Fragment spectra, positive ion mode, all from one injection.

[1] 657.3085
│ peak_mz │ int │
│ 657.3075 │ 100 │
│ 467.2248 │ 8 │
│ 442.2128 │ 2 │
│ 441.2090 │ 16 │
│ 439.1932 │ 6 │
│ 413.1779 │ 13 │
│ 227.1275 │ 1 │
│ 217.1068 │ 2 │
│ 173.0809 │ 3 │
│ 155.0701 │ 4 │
Low-mass fragments fit 173.0809 C8H13O4+, 155.0701 C8H11O3+. Eluted at 5.2 min.

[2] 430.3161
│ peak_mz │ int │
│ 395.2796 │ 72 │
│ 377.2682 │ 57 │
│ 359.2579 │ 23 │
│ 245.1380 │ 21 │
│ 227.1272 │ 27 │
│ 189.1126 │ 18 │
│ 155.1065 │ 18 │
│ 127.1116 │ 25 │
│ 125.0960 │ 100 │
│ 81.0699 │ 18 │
C23H44NO6+; most likely C23H40O6 as [M+NH4]+. No structure assigned. (p = 0.90). Eluted at 5.2 min.
Fragment ions: 395.2796 = C23H39O5+ (H2O + NH3 lost); 377.2682 = C23H37O4+ (2 H2O + NH3 lost); 359.2579 = C23H35O3+ (H9NO3 lost); 245.1380 = C12H21O5+; 227.1272 = C12H19O4+; 189.1126 = C9H17O4+; 155.1065 = C9H15O2+; 127.1116 = C8H15O+; 125.0960 = C8H13O+; 81.0699 = C6H9+

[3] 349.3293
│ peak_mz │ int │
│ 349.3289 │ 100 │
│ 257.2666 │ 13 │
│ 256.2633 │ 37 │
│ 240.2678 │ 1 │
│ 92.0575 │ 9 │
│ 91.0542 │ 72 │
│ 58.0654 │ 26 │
C23H42NO+; most likely C23H42NO as [M]+. No structure assigned. The selected precursor is its M+1 isotope peak. (p = 0.86). Eluted at 5.2 min.

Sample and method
Source given for the study: built environment
Instrument: Q Exactive
Sample: surface location: cafe counter; method: C18 positive ESI Q Exactive Plus; extract: 50% ethanol; setting: office building; material: plastic surface swab
Data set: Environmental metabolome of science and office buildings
